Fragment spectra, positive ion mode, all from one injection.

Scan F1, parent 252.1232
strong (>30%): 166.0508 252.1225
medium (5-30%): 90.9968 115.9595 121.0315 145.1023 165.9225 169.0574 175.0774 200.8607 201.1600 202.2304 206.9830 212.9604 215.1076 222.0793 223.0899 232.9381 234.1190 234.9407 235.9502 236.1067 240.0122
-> The ion is C13H18NO4+. A better scan would help confirm this. Retention 212 s.

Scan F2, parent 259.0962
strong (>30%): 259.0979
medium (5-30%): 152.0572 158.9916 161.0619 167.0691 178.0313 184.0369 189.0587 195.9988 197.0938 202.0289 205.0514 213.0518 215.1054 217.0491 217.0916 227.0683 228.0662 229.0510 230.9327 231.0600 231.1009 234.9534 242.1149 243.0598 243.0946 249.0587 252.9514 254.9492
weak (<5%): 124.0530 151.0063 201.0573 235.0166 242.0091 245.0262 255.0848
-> The ion is C15H15O4+. Retention 213 s.

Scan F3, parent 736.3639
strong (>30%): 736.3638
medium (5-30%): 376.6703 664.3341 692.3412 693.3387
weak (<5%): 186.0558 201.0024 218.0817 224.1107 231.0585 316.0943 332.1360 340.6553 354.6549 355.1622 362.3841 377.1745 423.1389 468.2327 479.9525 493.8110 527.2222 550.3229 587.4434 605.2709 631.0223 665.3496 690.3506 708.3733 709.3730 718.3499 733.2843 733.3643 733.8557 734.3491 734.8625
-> C35H51N7NaO9+; most likely C35H51N7O9 as [M+Na]+. No structure assigned. Retention 215 s.

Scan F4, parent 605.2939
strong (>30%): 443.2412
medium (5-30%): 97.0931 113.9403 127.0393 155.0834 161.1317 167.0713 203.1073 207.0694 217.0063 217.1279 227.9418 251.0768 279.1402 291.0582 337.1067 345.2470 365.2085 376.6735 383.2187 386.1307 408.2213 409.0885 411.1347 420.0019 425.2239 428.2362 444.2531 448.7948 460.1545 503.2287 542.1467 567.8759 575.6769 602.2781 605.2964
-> Best ion formula, uncertain: C32H45O11+. A better scan would help confirm this. Estimated probability 0.72. Retention 216 s.
Structure candidates for C32H44O11 [M+H]+, most likely first: CC(=O)OC1C(c2ccc(=O)oc2)C2(C)CCC3C(CCC4CC(OC5OC(CO)C(O)C(O)C5O)CCC43C)C23OC13 (0.14); CC(=O)OC1CC2(O)C3CCC4=CC(OC5OC(CO)C(O)C(O)C5O)CCC4(C)C3CCC2(C)C1c1ccc(=O)oc1 (0.04); not listed (0.82)
Peak formulas, by exact mass: 127.0393 C6H7O3+; 161.1317 C12H17+; 167.0713 C9H11O3+; 203.1073 C13H15O2+; 251.0768 C9H15O8+; 365.2085 C24H29O3+; 383.2187 C24H31O4+; 443.2412 C26H35O6+; 503.2287 C27H35O9+; 605.2964 C32H45O11+ (precursor)

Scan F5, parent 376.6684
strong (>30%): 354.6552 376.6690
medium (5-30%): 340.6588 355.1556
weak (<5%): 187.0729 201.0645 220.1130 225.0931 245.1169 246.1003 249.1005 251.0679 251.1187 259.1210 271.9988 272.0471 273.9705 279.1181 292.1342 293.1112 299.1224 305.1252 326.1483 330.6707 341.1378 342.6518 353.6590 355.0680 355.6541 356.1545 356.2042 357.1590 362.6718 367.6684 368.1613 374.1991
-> Likely inorganic or metal-containing ion. A better scan would help confirm this. Estimated probability 0.78. Retention 216 s.

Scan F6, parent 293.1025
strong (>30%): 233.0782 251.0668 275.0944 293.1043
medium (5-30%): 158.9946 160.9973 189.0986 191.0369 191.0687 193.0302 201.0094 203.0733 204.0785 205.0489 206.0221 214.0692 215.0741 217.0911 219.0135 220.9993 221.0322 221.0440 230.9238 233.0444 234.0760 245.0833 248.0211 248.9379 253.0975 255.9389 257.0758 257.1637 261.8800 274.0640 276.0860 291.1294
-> Best ion formula, uncertain: C15H17O6+. Much of the strong signal is not assigned to this ion. Retention 218 s.

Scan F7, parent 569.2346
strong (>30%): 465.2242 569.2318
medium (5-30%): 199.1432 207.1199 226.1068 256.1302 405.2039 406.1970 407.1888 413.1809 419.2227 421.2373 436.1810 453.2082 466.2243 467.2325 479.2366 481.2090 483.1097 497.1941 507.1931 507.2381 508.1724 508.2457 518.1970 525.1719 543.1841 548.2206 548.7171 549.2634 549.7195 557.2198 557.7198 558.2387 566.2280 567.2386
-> Best ion formula, uncertain: C29H38NaO10+. Estimated probability 0.58. Retention 222 s.
Peak formulas, by exact mass: 479.2366 C27H36NaO6+ (loss of C2H2O4); 481.2090 C24H33O10+ (loss of C5H5Na); 507.2381 C28H36NaO7+ (loss of CH2O3); 525.1719 C26H30NaO10+ (loss of C3H8); 569.2318 C29H38NaO10+ (precursor)

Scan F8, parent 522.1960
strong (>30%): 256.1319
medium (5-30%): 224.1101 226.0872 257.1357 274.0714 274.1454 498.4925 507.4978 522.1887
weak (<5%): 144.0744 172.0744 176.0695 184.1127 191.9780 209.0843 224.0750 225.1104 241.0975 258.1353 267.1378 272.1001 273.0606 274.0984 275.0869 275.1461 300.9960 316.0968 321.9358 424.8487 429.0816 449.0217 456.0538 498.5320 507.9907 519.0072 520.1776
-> C25H32NO11+; most likely C25H31NO11 as [M+H]+. No structure assigned. Estimated probability 0.75. Retention 222 s.
Structure candidates for C25H31NO11 [M+H]+, most likely first: COc1c(C=CC(C)(C)OC2OC(COC(=O)CC(=O)O)C(O)C(O)C2O)c(=O)n(C)c2ccccc12 (in silico) (0.14); not listed (0.86)
Peak formulas, by exact mass: 176.0695 C10H10NO2+; 226.0872 C14H12NO2+; 256.1319 C16H18NO2+; 274.0714 C14H12NO5+; 274.1454 C16H20NO3+

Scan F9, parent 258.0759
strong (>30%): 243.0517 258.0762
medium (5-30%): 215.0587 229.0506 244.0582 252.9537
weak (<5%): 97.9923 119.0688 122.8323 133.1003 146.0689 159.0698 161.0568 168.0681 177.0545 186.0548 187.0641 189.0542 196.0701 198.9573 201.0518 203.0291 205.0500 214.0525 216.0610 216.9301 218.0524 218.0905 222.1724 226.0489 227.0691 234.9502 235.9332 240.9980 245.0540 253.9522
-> C14H12NO4+; most likely C14H11NO4 as [M+H]+. No structure assigned. Estimated probability 0.83. Retention 225 s.
Structure candidates for C14H11NO4 [M+H]+, most likely first: 1,7-dihydroxy-3-methoxy-10H-acridin-9-one, COc1cc(O)c2c(=O)c3cc(O)ccc3[nH]c2c1 (0.15); 1,3,5-Trihydroxy-10-methylacridone, Cn1c2cc(O)cc(O)c2c(=O)c2cccc(O)c21 (0.07); 3,8-dihydroxy-1-methoxy-10H-acridin-9-one, COc1cc(O)cc2[nH]c3cccc(O)c3c(=O)c12 (0.05); 1,3-dihydroxy-8-methoxy-10H-acridin-9-one, COc1cccc2[nH]c3cc(O)cc(O)c3c(=O)c12 (0.04); not listed (0.69)
Peak formulas, by exact mass: 177.0545 C10H9O3+ (loss of C4H3NO); 186.0548 C11H8NO2+ (loss of C3H4O2); 189.0542 C11H9O3+ (loss of C3H3NO); 205.0500 C11H9O4+ (loss of C3H3N); 226.0489 C13H8NO3+ (loss of CH4O); 229.0506 C13H9O4+ (loss of CH3N); 244.0582 C13H10NO4+ (loss of CH2); 258.0762 C14H12NO4+ (precursor)

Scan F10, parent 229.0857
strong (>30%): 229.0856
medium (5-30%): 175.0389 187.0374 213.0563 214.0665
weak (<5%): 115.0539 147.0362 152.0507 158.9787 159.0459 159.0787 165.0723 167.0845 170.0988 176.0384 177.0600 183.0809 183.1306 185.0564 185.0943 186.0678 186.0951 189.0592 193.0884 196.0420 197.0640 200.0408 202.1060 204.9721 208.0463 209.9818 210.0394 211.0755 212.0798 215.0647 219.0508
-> The ion is C14H13O3+. Retention 225 s.

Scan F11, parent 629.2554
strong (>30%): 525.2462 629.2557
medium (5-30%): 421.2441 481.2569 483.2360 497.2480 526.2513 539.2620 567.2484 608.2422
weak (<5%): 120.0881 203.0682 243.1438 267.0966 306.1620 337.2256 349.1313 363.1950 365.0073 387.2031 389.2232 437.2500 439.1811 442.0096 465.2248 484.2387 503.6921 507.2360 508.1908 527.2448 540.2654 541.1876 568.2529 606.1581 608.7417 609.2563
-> C31H42NaO12+; most likely C31H42O12 as [M+Na]+. No structure assigned. Estimated probability 0.86. Retention 226 s.
Peak formulas, by exact mass: 267.0966 C15H16NaO3+; 421.2441 C20H37O9+; 497.2480 C27H38NaO7+; 629.2557 C31H42NaO12+ (precursor)

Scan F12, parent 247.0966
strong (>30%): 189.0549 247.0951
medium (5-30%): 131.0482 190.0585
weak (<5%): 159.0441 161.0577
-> Tentatively 7-methoxy-8-(3-oxobutyl)chromen-2-one, COc1ccc2ccc(=O)oc2c1CCC(C)=O or a related isomer (C14H14O4, [M+H]+). Class: Coumarins and derivatives. Estimated probability 0.51. Retention 227 s.
Structure candidates for C14H14O4 [M+H]+, most likely first: 7-methoxy-8-(3-oxobutyl)chromen-2-one, COc1ccc2ccc(=O)oc2c1CCC(C)=O (0.42); not listed (0.58)
Peak formulas, by exact mass: 131.0482 C9H7O+; 189.0549 C11H9O3+ (loss of C3H6O); 247.0951 C14H15O4+ (precursor)

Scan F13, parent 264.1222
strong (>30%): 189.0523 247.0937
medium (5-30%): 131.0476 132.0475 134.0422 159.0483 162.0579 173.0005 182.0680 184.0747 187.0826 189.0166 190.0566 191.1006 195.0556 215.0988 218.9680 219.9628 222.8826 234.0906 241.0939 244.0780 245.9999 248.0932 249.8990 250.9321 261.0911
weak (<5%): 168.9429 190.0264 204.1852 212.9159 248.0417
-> The ion is C14H18NO4+. A better scan would help confirm this. Retention 228 s.

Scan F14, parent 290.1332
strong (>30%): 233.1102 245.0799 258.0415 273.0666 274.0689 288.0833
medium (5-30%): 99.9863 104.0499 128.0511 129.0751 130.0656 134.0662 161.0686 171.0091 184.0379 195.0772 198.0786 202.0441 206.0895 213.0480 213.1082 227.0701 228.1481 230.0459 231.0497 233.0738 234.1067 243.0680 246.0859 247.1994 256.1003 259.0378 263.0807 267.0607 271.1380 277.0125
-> Fragments with one fitting formula: 130.0656 C9H8N+, 104.0499 C7H6N+. Commonly read as 130.0656 (indole methylene), though other structures fit. Retention 231 s.

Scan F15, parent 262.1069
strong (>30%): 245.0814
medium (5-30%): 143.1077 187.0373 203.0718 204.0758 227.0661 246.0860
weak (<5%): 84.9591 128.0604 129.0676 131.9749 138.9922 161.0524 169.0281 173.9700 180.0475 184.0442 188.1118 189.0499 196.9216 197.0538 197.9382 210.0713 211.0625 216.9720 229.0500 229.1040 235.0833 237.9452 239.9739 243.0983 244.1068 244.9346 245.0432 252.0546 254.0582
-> Best ion formula, uncertain: C14H16NO4+. This ion alone may not settle the call. Estimated probability 0.73. Retention 234 s.
Peak formulas, by exact mass: 187.0373 C11H7O3+ (loss of C3H9NO); 245.0814 C14H13O4+ (loss of NH3)

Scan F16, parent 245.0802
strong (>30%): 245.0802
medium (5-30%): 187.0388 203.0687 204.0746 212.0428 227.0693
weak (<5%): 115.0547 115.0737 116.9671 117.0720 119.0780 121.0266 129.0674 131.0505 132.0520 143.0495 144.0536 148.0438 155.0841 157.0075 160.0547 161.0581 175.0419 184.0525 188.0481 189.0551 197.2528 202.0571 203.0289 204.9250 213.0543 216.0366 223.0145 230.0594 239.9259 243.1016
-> The ion is C14H13O4+. A better scan would help confirm this. Estimated probability 0.97. Retention 235 s.
Structure candidates, most likely first: Khellactone, CC1(C)Oc2ccc3ccc(=O)oc3c2C(O)C1O as [M+H-H2O]+ (0.11); Suberenone, COc1cc2oc(=O)ccc2cc1C=CC(C)=O as [M+H]+ (0.11); 7-methoxy-8-[(E)-3-oxobut-1-enyl]chromen-2-one, COc1ccc2ccc(=O)oc2c1C=CC(C)=O as [M+H]+ (0.10); not listed (0.68)
Peak formulas, by exact mass: 115.0547 C9H7+; 143.0495 C10H7O+; 155.0841 C12H11+ (loss of C2H2O4); 161.0581 C10H9O2+ (loss of C4H4O2); 187.0388 C11H7O3+ (loss of C3H6O); 189.0551 C11H9O3+ (loss of C3H4O); 203.0687 C12H11O3+ (loss of C2H2O); 213.0543 C13H9O3+ (loss of CH4O); 227.0693 C14H11O3+ (loss of H2O); 245.0802 C14H13O4+ (precursor)

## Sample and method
Species: Citrus sinensis
Mass spectrometer: maXis 4G
Preparation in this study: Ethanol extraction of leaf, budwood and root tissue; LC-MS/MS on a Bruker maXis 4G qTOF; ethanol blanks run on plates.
Sample: strain: Parson Brown scion; extract: ethanol; setting: orchard grove; genotype: rootstock Sour Orange; material: Roots; disease rating: 0.5
Data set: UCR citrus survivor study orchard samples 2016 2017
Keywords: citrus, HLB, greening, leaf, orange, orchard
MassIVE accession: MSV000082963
